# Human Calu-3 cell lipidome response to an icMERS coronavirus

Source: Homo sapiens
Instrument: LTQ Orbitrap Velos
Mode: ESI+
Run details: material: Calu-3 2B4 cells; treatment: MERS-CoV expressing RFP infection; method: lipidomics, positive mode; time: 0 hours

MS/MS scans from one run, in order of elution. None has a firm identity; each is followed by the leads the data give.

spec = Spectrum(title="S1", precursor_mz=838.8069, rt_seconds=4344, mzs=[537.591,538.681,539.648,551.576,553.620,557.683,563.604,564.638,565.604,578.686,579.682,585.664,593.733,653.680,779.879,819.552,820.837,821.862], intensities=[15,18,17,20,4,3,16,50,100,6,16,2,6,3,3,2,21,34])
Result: Tentative composition C53H106NO5+. What was isolated is the M+2 isotope of that ion.

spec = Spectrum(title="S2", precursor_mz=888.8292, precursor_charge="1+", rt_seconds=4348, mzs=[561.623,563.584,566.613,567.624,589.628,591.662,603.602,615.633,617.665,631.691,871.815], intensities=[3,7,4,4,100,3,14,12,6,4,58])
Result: Tentative composition C57H110NO5+. This scan alone may not settle the call.
Assigned peaks: 589.628: C41H81O+

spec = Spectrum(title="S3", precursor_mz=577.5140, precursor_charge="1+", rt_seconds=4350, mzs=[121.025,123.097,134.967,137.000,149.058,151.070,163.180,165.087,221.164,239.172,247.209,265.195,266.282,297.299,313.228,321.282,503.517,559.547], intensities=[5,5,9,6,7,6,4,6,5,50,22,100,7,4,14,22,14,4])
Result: Tentative composition C37H69O4+. This scan alone may not settle the call.

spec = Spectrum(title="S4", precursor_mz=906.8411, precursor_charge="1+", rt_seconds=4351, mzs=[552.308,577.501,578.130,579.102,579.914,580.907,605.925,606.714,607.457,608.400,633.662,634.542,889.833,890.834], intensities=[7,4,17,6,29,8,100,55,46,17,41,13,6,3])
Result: Tentative composition C57H112NO6+. Much of the strong signal is not assigned to this ion.

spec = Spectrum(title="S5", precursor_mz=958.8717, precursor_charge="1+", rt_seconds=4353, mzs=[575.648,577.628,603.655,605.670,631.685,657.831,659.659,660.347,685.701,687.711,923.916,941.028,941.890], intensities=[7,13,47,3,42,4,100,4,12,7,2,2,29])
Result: Tentative composition C61H116NO6+.

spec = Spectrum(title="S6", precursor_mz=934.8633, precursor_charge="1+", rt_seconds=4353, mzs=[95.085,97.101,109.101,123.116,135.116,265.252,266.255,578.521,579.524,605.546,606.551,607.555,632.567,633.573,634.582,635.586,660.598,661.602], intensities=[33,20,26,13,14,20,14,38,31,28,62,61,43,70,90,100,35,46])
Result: The ion is C59H114NO6+. What was isolated is the M+2 isotope of that ion.

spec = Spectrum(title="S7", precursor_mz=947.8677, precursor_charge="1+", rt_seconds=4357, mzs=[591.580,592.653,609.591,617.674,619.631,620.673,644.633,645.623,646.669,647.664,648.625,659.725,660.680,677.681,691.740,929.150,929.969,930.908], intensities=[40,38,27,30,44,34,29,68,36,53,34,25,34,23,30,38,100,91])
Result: Tentative composition C59H115N2O6+. This ion alone may not settle the call.

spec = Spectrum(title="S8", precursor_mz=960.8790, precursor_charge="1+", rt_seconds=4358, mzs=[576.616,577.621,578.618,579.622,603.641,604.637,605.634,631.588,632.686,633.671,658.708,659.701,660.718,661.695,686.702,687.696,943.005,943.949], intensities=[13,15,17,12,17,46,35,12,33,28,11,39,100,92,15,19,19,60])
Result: Tentative composition C61H116NO6+. What was isolated is the M+2 isotope of that ion.

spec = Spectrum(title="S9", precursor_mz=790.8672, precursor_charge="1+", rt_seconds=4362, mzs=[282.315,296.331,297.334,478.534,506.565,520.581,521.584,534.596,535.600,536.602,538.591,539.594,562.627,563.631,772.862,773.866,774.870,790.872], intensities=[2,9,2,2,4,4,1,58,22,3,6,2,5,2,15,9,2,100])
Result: Tentatively N,N-dioctadecyloctadecan-1-amine oxide, CCCCCCCCCCCCCCCCCC[N+]([O-])(CCCCCCCCCCCCCCCCCC)CCCCCCCCCCCCCCCCCC or a related isomer (C54H111NO, [M+H]+).
Candidates for C54H111NO [M+H]+, with the chance of each: N,N-dioctadecyloctadecan-1-amine oxide, CCCCCCCCCCCCCCCCCC[N+]([O-])(CCCCCCCCCCCCCCCCCC)CCCCCCCCCCCCCCCCCC, p=0.60; something else, p=0.40
Assigned peaks: 296.331: C20H42N+; 506.565: C35H72N+; 520.581: C36H74N+; 534.596: C37H76N+; 538.591: C36H76NO+; 562.627: C39H80N+; 772.862: C54H110N+ loss of H2O; 790.872: C54H112NO+ precursor

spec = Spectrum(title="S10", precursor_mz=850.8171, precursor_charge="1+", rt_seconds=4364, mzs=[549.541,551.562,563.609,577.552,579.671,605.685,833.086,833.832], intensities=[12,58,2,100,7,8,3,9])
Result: Tentative composition C54H108NO5+.
Assigned peaks: 577.552: C38H73O3+

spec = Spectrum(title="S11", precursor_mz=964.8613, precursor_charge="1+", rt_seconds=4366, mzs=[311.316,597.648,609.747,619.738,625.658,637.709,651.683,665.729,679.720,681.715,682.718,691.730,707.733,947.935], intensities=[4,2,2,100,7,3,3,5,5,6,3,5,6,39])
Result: Tentative composition C63H114NO5+. This scan alone may not settle the call.

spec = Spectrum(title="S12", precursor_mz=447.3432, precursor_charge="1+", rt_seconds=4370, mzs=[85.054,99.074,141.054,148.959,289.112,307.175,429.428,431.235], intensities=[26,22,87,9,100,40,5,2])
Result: Tentative composition C28H47O4+. This scan alone may not settle the call. Much of the strong signal is not assigned to this ion.

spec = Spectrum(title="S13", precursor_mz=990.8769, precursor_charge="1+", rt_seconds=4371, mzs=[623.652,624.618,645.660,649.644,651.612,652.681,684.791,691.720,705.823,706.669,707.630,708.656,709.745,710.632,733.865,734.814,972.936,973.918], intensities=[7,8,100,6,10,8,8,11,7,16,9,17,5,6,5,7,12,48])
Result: Tentative composition C65H116NO5+. This scan alone may not settle the call.

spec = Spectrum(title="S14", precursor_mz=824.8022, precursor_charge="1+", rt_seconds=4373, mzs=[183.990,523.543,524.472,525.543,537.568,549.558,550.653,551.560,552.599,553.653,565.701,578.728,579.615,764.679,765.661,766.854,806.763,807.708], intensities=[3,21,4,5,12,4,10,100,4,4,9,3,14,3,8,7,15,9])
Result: Tentative composition C52H106NO5+. This scan alone may not settle the call.
Assigned peaks: 523.543: C35H71O2+; 549.558: C37H73O2+

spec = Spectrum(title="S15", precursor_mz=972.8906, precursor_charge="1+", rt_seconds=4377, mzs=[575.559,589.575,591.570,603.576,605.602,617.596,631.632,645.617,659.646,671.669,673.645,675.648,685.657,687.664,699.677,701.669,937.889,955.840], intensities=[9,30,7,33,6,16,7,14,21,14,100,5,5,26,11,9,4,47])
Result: Tentative composition C62H118NO6+.
Assigned peaks: 591.570: C39H75O3+; 645.617: C43H81O3+; 671.669: C46H87O2+; 673.645: C45H85O3+; 687.664: C46H87O3+

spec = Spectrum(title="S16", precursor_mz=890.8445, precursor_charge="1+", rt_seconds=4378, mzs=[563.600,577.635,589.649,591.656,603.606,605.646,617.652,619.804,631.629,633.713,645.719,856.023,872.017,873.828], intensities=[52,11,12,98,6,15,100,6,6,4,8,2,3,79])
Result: Tentative composition C57H112NO5+. This scan alone may not settle the call.

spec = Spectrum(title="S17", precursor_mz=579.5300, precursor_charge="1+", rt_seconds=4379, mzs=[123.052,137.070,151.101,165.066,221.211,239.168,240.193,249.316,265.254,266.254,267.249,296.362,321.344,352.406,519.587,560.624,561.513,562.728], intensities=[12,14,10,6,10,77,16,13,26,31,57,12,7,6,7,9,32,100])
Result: The ion is C37H71O4+. This scan alone may not settle the call.

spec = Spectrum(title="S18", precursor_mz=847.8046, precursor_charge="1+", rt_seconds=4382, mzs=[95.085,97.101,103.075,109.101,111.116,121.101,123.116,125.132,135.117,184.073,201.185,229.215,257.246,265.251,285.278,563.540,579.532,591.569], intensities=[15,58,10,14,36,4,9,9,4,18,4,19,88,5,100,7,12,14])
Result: Tentative composition C55H107O5+.
Assigned peaks: 95.085: C7H11+; 97.101: C7H13+; 103.075: C5H11O2+; 109.101: C8H13+; 111.116: C8H15+; 121.101: C9H13+; 123.116: C9H15+; 125.132: C9H17+; 135.117: C10H15+; 184.073: C9H12O4+•; 201.185: C12H25O2+; 229.215: C14H29O2+; 257.246: C16H33O2+; 265.251: C18H33O+; 285.278: C18H37O2+; 563.540: C37H71O3+; 579.532: C37H71O4+; 591.569: C39H75O3+

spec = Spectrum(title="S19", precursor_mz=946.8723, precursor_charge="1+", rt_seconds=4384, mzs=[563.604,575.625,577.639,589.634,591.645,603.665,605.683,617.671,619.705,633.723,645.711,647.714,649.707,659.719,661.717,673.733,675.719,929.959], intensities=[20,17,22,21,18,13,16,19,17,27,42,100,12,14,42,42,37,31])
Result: Tentative composition C60H116NO6+.

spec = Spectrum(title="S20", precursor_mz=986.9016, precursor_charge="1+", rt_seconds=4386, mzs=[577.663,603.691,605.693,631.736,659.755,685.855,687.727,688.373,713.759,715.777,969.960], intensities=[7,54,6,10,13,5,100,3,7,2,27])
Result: The ion is C63H120NO6+. This scan alone may not settle the call.

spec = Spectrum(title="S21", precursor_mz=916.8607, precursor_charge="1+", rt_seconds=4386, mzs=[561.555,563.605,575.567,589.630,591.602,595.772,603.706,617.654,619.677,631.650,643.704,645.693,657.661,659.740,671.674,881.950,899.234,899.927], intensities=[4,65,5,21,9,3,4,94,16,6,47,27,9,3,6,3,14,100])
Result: Tentative composition C59H114NO5+. This scan alone may not settle the call.

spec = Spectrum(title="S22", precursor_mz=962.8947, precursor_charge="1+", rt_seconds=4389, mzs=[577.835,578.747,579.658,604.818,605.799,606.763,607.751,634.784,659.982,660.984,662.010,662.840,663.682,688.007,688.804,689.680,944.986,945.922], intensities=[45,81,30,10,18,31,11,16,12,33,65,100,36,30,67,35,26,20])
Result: Tentative composition C61H118NO6+. What was isolated is the M+2 isotope of that ion.

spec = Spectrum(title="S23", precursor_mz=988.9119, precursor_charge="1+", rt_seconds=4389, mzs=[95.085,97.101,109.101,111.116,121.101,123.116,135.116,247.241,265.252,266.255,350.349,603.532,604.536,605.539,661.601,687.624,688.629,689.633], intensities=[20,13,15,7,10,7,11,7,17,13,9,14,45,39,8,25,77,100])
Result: Tentative composition C63H120NO6+. What was isolated is the M+2 isotope of that ion.

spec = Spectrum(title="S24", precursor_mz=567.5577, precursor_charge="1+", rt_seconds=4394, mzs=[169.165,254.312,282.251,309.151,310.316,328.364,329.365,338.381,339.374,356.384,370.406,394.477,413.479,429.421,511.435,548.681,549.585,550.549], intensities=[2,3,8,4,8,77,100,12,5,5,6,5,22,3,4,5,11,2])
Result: Tentative composition C39H71N2+. This scan alone may not settle the call. Much of the strong signal is not assigned to this ion.

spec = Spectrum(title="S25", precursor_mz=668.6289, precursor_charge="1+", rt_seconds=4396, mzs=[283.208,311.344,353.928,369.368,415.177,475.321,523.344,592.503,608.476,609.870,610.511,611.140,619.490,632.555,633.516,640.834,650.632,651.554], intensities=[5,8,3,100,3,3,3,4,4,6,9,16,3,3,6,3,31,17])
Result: The ion is C45H82NO2+. This scan alone may not settle the call. Much of the strong signal is not assigned to this ion.
